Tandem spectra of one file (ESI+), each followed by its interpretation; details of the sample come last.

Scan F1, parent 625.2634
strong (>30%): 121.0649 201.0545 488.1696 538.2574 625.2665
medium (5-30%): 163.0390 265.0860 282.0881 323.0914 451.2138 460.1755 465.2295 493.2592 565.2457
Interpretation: By mass alone: 121.0649 C8H9O+. Candidate ion formulas, none certain: C33H38N4NaO7+, score 0.14. tR 569 s.

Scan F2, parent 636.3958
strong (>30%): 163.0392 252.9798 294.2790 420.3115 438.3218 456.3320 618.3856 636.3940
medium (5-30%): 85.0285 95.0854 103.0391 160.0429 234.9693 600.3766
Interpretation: Tentative composition C31H58NO12+. Estimated probability 0.53. tR 570 s.
Fragment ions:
85.0285 C4H5O2+
95.0854 C7H11+
103.0391 C4H7O3+
163.0392 C9H7O3+
294.2790 C19H36NO+
438.3218 C25H44NO5+
456.3320 C25H46NO6+
600.3766 C31H54NO10+ (loss of 2 H2O)
618.3856 C31H56NO11+ (loss of H2O)
636.3940 C31H58NO12+ precursor

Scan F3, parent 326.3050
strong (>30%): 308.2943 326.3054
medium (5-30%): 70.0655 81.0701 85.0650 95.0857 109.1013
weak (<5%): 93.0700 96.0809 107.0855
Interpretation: Tentatively the lipid SPB 20:2;O2 (C20H39NO2, [M+H]+). Estimated probability 0.74. tR 576 s.
Fragment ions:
70.0655 C4H8N+
81.0701 C6H9+
85.0650 C5H9O+
93.0700 C7H9+
95.0857 C7H11+
96.0809 C6H10N+
107.0855 C8H11+
109.1013 C8H13+
308.2943 C20H38NO+ (loss of H2O)
326.3054 C20H40NO2+ precursor

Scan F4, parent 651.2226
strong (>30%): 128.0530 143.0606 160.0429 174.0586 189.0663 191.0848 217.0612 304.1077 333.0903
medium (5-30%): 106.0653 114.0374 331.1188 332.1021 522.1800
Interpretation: Losses from the precursor: C5H7NO3 to 522.1800. By mass alone: 143.0606 C9H7N2+, 106.0653 C7H8N+. tR 585 s.

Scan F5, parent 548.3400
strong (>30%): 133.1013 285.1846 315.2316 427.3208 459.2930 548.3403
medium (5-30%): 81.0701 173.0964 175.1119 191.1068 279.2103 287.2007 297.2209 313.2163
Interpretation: Tentative composition C25H51NNaO10+. This ion alone may not settle the call. Estimated probability 0.78. tR 585 s.
Fragment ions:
81.0701 C6H9+
133.1013 C10H13+
173.0964 C12H13O+
175.1119 C12H15O+
191.1068 C12H15O2+
279.2103 C21H27+
285.1846 C19H25O2+
287.2007 C19H27O2+
297.2209 C21H29O+
459.2930 C22H44NaO8+ (loss of C3H7NO2)
548.3403 C25H51NNaO10+ precursor

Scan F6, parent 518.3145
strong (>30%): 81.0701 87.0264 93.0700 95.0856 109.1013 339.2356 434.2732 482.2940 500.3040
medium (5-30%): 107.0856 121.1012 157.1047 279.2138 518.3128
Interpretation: Tentative composition C26H48NO7S+. Estimated probability 0.80. tR 588 s.
Fragment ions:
81.0701 C6H9+
87.0264 C4H7S+
93.0700 C7H9+
95.0856 C7H11+
107.0856 C8H11+
109.1013 C8H13+
121.1012 C9H13+
157.1047 C9H17S+
279.2138 C18H31S+
339.2356 C20H35O2S+
434.2732 C25H40NO3S+ (loss of CH8O4)
482.2940 C26H44NO5S+ (loss of 2 H2O)
500.3040 C26H46NO6S+ (loss of H2O)
518.3128 C26H48NO7S+ precursor

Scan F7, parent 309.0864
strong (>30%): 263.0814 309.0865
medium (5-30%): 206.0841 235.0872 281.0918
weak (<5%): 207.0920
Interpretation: [M+H]+ of C17H12N2O4, probably Flazin, O=C(O)c1cc2c([nH]c3ccccc32)c(-c2ccc(CO)o2)n1. Estimated probability 0.81. tR 591 s.
Fragment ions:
206.0841 C14H10N2+•
207.0920 C14H11N2+
235.0872 C15H11N2O+ (loss of C2H2O3)
263.0814 C16H11N2O2+ (loss of CH2O2)
281.0918 C16H13N2O3+ (loss of CO)
309.0865 C17H13N2O4+ precursor
Possible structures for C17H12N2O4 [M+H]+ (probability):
Flazin, O=C(O)c1cc2c([nH]c3ccccc32)c(-c2ccc(CO)o2)n1 (81%)
none of these (19%)

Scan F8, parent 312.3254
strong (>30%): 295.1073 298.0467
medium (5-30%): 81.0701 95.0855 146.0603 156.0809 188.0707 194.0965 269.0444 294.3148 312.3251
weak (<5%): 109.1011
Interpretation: Losses from the precursor: H2O to 294.3148. By mass alone: 95.0855 C7H11+, 81.0701 C6H9+. tR 596 s.

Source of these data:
Organism: Penicillium
Acquired on: Q Exactive
Study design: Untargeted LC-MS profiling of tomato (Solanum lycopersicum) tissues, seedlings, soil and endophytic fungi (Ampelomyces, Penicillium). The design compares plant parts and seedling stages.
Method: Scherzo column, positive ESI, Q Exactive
Time: 1 week
Material: fungal Mycelia
Extract: methanol-water (1:1)
Project: Tomato Endophyte Positive Mode
MassIVE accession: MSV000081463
